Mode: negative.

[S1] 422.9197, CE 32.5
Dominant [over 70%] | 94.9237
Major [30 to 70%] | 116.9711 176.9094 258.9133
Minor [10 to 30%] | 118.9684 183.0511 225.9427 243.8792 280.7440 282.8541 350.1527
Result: Likely inorganic or metal-containing ion. (p = 0.80). tR 0.4 min.

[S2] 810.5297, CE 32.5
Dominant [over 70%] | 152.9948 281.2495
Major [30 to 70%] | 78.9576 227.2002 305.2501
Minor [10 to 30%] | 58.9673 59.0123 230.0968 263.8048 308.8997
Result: Likely formula C44H78NO10P ([M-H]-, ion C44H77NO10P-). tR 3.0 min.

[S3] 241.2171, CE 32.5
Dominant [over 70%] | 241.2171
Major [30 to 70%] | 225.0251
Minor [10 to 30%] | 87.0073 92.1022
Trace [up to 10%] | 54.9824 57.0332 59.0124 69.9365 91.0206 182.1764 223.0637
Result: Best ion formula, uncertain: C15H29O2-. Possibly formed in the source. tR 3.0 min.

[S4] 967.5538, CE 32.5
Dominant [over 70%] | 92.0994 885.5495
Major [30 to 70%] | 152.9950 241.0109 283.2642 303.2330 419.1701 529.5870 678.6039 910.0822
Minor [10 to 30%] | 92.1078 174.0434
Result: Best ion formula, uncertain: C49H85NaO15P-. Another ion of the same compound would help confirm this. (p = 0.53). tR 3.0 min.
Annotated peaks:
283.2642 C18H35O2-
303.2330 C20H31O2-
419.1701 C22H27O8-

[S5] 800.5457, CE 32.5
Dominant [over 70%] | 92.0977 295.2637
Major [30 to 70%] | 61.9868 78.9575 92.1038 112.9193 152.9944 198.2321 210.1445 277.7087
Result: Best ion formula, uncertain: C43H79NO10P-. Much of the strong signal is not assigned to this ion. tR 3.1 min.

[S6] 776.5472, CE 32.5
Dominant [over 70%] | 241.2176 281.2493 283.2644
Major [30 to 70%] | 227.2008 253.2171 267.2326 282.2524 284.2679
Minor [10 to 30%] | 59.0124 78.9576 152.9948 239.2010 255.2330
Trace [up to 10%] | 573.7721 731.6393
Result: Best ion formula, uncertain: C41H79NO10P-. (p = 0.76). tR 3.1 min.
Annotated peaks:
152.9948 C3H6O5P-
227.2008 C14H27O2-
239.2010 C15H27O2-
241.2176 C15H29O2-
253.2171 C16H29O2-
255.2330 C16H31O2-
267.2326 C17H31O2-
281.2493 C18H33O2-
283.2644 C18H35O2-

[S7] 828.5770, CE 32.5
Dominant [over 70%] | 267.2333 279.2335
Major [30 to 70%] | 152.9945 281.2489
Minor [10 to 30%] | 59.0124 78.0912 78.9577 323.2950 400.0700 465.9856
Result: Likely formula C44H82NO8P ([M+HCOO]-, ion C45H83NO10P-). (p = 0.85). tR 3.1 min.
Annotated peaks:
267.2333 C17H31O2-
279.2335 C18H31O2-
281.2489 C18H33O2-
323.2950 C21H39O2-

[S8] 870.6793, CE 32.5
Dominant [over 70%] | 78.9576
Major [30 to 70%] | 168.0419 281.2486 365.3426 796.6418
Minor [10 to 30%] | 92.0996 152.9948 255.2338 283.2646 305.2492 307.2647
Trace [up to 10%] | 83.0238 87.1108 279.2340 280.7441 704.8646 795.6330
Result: The ion is C49H94N2O8P-. The selected precursor is its M+1 isotope peak. (p = 0.98) The spectrum may be mixed. tR 3.4 min.

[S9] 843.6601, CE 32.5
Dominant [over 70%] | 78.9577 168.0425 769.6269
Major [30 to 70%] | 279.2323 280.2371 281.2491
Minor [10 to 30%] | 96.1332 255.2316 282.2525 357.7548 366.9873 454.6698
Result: The ion is C47H92N2O8P-. tR 3.4 min.

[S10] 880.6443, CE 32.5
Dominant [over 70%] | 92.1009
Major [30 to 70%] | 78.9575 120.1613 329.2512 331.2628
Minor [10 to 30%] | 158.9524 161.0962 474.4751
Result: Best ion formula, uncertain: C50H91NO9P-. Another ion of the same compound would help confirm this. Much of the strong signal is not assigned to this ion. tR 3.4 min.

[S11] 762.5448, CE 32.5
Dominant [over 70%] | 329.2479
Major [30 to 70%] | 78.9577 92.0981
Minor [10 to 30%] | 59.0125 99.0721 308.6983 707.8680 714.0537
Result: Probably PC O-36:6, C44H78NO7P, as [M-H]-. tR 3.5 min.

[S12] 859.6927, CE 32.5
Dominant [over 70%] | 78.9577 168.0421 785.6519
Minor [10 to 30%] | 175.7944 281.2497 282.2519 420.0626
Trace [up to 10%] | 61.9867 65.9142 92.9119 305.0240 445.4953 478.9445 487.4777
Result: The ion is C48H96N2O8P-. Class: Sphingolipids. (p = 1.00). tR 3.5 min.
Annotated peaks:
168.0421 C4H11NO4P-
785.6519 C45H90N2O6P- loss of C3H6O2

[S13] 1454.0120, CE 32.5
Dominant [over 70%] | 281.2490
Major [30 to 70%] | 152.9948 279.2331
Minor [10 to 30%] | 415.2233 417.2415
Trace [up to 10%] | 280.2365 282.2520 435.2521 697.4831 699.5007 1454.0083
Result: Best ion formula, uncertain: C81H147O17P2-. This spectrum alone may not be enough to confirm it. (p = 0.68). tR 3.6 min.
Annotated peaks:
279.2331 C18H31O2-
281.2490 C18H33O2-
417.2415 C21H38O6P-
435.2521 C21H40O7P-
1454.0083 precursor

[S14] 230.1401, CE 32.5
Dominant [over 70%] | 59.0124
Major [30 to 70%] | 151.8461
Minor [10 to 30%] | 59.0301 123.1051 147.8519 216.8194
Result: Best ion formula, uncertain: C11H20NO4-. tR 3.9 min.

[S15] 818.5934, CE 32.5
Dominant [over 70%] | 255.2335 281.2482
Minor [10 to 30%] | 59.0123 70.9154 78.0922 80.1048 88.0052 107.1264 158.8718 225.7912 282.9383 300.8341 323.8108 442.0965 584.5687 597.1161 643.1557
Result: Likely formula C42H82NO8P ([M+CH3COO]-, ion C44H85NO10P-). tR 4.4 min.

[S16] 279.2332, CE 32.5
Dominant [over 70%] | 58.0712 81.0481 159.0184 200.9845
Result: Best ion formula, uncertain: C18H31O2-. Much of the strong signal is not assigned to this ion. tR 4.8 min.

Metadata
Source: Homo sapiens
Mass spectrometer: Thermo Q Exactive Orbitrap
Extract: methanol
Material: melanoma cells
Method: negative ion mode, C18 reversed phase
Strain: A375
Sample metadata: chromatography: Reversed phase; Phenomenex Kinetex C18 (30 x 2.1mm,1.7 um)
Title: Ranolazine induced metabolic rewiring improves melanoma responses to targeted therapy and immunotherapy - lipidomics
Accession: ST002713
